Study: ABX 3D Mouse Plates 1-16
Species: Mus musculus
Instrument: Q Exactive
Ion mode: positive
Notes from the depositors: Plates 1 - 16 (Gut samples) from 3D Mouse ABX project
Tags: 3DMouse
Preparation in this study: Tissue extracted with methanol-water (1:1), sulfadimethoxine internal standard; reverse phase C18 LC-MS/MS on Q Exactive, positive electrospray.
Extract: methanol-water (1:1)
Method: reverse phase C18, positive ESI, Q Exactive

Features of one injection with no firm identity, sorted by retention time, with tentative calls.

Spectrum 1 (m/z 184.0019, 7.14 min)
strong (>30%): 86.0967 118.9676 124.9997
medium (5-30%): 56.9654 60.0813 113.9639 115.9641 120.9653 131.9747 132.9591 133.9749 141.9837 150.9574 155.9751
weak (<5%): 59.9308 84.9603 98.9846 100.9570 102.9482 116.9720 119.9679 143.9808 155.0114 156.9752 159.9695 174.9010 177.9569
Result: Reads as inorganic or metal-containing ion.

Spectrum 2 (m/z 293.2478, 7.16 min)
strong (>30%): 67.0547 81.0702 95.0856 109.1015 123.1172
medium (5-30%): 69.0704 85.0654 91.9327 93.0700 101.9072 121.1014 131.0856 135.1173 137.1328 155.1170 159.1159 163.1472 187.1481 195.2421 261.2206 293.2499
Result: Tentatively the lipid FA 18:3 methyl ester (C19H32O2, [M+H]+).
Assigned peaks: 67.0547: C5H7+; 69.0704: C5H9+; 81.0702: C6H9+; 85.0654: C5H9O+; 93.0700: C7H9+; 95.0856: C7H11+; 109.1015: C8H13+; 121.1014: C9H13+; 123.1172: C9H15+; 131.0856: C10H11+; 135.1173: C10H15+; 137.1328: C10H17+; 293.2499: C19H33O2+ (precursor)

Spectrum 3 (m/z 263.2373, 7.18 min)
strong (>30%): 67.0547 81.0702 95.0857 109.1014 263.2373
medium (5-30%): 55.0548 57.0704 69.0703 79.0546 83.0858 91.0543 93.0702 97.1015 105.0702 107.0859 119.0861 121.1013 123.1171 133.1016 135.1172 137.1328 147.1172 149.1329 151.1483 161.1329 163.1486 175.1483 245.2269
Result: Composition C18H31O+; not identified further.
Assigned peaks: 55.0548: C4H7+; 57.0704: C4H9+; 67.0547: C5H7+; 69.0703: C5H9+; 79.0546: C6H7+; 81.0702: C6H9+; 83.0858: C6H11+; 91.0543: C7H7+; 93.0702: C7H9+; 95.0857: C7H11+; 97.1015: C7H13+; 105.0702: C8H9+; 107.0859: C8H11+; 109.1014: C8H13+; 119.0861: C9H11+; 121.1013: C9H13+; 123.1171: C9H15+; 133.1016: C10H13+; 135.1172: C10H15+; 137.1328: C10H17+; 147.1172: C11H15+; 149.1329: C11H17+; 151.1483: C11H19+; 161.1329: C12H17+; 163.1486: C12H19+; 175.1483: C13H19+ loss of C5H12O; 245.2269: C18H29+ loss of H2O; 263.2373: C18H31O+ (precursor)

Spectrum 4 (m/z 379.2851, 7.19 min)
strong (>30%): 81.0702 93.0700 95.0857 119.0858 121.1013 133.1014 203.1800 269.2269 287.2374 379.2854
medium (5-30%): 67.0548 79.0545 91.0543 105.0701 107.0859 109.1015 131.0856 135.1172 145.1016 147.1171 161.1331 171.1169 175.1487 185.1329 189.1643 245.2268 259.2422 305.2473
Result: Likely formula C23H38O4 ([M+H]+, ion C23H39O4+). Class: Glycerolipids.
Assigned peaks: 67.0548: C5H7+; 79.0545: C6H7+; 81.0702: C6H9+; 91.0543: C7H7+; 93.0700: C7H9+; 95.0857: C7H11+; 105.0701: C8H9+; 107.0859: C8H11+; 109.1015: C8H13+; 119.0858: C9H11+; 121.1013: C9H13+; 131.0856: C10H11+; 133.1014: C10H13+; 135.1172: C10H15+; 145.1016: C11H13+; 147.1171: C11H15+; 161.1331: C12H17+; 171.1169: C13H15+; 175.1487: C13H19+; 185.1329: C14H17+; 189.1643: C14H21+; 203.1800: C15H23+; 245.2268: C18H29+; 259.2422: C19H31+; 269.2269: C20H29+; 287.2374: C20H31O+ loss of C3H8O3; 305.2473: C20H33O2+ loss of C3H6O2; 379.2854: C23H39O4+ (precursor)

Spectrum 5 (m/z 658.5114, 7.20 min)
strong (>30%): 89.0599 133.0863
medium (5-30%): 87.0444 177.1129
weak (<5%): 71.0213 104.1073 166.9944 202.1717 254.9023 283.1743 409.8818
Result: Likely formula C33H68O11 ([M+NH4]+, ion C33H72NO11+). Class: Organooxygen compounds.
Assigned peaks: 87.0444: C4H7O2+; 89.0599: C4H9O2+; 133.0863: C6H13O3+; 177.1129: C8H17O4+
Candidates for C33H68O11 [M+NH4]+, with the chance of each: 0.23 C13-Alcohol-10-ethoxylate, CCCCCCCCCCCCCOCCOCCOCCOCCOCCOCCOCCOCCOCCOCCO; 0.20 CCCCCCCCCCCC(C)OCCOCCOCCOCCOCCOCCOCCOCCOCCOCCO; 0.05 CC(C)CCCCCCCCCCOCCOCCOCCOCCOCCOCCOCCOCCOCCOCCO; 0.52 none of these

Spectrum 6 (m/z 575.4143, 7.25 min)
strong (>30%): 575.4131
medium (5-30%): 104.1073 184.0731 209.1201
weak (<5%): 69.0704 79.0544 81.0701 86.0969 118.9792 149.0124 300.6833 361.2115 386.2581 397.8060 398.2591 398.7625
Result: Small ions: 104.1073 C5H14NO+, 86.0969 C5H12N+, 81.0701 C6H9+, 79.0544 C6H7+, 69.0704 C5H9+.

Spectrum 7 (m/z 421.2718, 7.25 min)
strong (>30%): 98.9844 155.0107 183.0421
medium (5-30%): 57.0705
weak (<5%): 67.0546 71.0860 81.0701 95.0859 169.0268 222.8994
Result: Ion formula probably C21H42O6P+.
Assigned peaks: 57.0705: C4H9+; 98.9844: H4O4P+; 155.0107: C3H8O5P+; 183.0421: C5H12O5P+

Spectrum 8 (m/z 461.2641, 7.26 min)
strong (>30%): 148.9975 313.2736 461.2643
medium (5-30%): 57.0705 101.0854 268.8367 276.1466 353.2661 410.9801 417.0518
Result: [M+Na]+ of C21H43O7P; a weak lead is CCCCCCCCCCCCCCCC(=O)OCC(O)COP(=O)(O)OCC or something close to it. Class: Glycerophospholipids.
Assigned peaks: 57.0705: C4H9+; 148.9975: C2H7NaO4P+; 313.2736: C19H37O3+; 353.2661: C19H38NaO4+; 461.2643: C21H43NaO7P+ (precursor)
Candidates for C21H43O7P [M+Na]+, with the chance of each: 0.52 CCCCCCCCCCCCCCCC(=O)OCC(O)COP(=O)(O)OCC; 0.24 CCCCCCCCCCCCCCCC(=O)OCC(O)COP(=O)(OC)OC; 0.24 none of these

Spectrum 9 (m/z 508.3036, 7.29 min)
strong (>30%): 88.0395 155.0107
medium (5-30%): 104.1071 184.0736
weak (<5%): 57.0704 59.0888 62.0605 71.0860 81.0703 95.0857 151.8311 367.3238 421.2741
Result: Ion formula probably C24H47NO8P+. Class: Glycerophospholipids.
Assigned peaks: 88.0395: C3H6NO2+; 104.1071: C5H14NO+; 155.0107: C3H8O5P+; 184.0736: C5H15NO4P+

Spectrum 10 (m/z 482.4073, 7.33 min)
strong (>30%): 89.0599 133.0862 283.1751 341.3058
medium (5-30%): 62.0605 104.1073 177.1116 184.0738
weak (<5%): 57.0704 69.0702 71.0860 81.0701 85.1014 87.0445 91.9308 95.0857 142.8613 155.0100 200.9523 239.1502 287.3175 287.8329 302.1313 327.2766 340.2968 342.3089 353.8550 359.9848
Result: Ion formula probably C25H56NO7+.
Assigned peaks: 57.0704: C4H9+; 71.0860: C5H11+; 283.1751: C12H27O7+

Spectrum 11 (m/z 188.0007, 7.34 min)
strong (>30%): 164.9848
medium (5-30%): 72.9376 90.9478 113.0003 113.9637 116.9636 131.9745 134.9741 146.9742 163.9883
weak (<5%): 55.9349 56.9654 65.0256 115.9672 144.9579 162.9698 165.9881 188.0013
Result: Reads as inorganic or metal-containing ion.

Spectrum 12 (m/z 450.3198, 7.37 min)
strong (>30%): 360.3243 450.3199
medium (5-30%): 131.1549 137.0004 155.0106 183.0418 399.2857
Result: Ion formula probably C24H45NNaO5+. This scan alone may not settle the call.
Assigned peaks: 360.3243: C22H43NNaO+ loss of C2H2O4; 450.3199: C24H45NNaO5+ (precursor)

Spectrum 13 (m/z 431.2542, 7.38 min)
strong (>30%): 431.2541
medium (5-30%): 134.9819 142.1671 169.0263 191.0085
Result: Ion formula probably C24H35N2O5+. This scan alone may not settle the call.

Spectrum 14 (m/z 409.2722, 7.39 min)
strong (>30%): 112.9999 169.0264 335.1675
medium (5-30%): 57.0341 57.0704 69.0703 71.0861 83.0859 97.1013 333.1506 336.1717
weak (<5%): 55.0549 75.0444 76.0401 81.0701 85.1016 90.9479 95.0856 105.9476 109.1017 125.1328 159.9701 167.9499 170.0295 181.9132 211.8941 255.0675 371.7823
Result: Likely formula C20H41O6P ([M+H]+, ion C20H42O6P+). This scan alone may not settle the call.
Assigned peaks: 57.0341: C3H5O+; 57.0704: C4H9+; 69.0703: C5H9+; 71.0861: C5H11+; 83.0859: C6H11+; 97.1013: C7H13+; 112.9999: CH6O4P+; 169.0264: C4H10O5P+
Candidates for C20H41O6P [M+H]+, with the chance of each: 0.15 CCCCCCCCCCCCCCCC1OCC(COP(=O)(O)OC)O1 (in silico); 0.85 none of these

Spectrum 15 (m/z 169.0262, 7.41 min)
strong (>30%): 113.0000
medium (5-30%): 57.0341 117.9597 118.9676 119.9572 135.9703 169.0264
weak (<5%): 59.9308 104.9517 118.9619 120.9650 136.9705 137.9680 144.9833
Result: Likely formula C4H9O5P ([M+H]+, ion C4H10O5P+). Class: Organic phosphoric acids and derivatives. This scan alone may not settle the call.
Assigned peaks: 57.0341: C3H5O+; 113.0000: CH6O4P+ loss of C3H4O; 169.0264: C4H10O5P+ (precursor)
Candidates for C4H9O5P [M+H]+, with the chance of each: 0.12 methyl oxiran-2-ylmethyl hydrogen phosphate, COP(=O)(O)OCC1CO1; 0.03 COP1(=O)OCC(O)CO1; 0.85 none of these

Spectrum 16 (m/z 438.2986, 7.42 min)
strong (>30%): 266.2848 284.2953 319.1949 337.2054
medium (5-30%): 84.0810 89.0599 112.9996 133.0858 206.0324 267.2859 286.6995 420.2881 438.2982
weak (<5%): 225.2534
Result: Likely the lipid LPE O-16:1 (C21H44NO6P, [M+H]+).
Assigned peaks: 84.0810: C5H10N+; 112.9996: CH6O4P+; 266.2848: C18H36N+; 284.2953: C18H38NO+; 420.2881: C21H43NO5P+ loss of H2O; 438.2982: C21H45NO6P+ (precursor)

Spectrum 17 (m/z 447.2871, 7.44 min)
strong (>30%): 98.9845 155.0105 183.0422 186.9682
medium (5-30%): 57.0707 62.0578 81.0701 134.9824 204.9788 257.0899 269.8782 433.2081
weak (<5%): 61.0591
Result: Ion formula probably C23H44O6P+. Another ion of the same compound would help confirm this.
Assigned peaks: 57.0707: C4H9+; 81.0701: C6H9+; 98.9845: H4O4P+; 155.0105: C3H8O5P+; 183.0422: C5H12O5P+

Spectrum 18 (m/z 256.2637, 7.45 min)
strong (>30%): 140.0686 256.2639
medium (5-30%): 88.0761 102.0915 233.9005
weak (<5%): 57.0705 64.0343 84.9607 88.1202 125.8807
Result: Likely formula C16H33NO ([M+H]+, ion C16H34NO+).

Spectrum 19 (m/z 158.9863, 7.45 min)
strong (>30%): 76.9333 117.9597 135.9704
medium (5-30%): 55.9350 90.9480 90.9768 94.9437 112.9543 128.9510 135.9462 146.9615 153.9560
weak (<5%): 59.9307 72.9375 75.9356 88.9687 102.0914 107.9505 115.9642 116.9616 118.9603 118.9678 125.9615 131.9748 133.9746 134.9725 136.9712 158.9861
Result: Reads as inorganic or metal-containing ion. This scan alone may not settle the call.
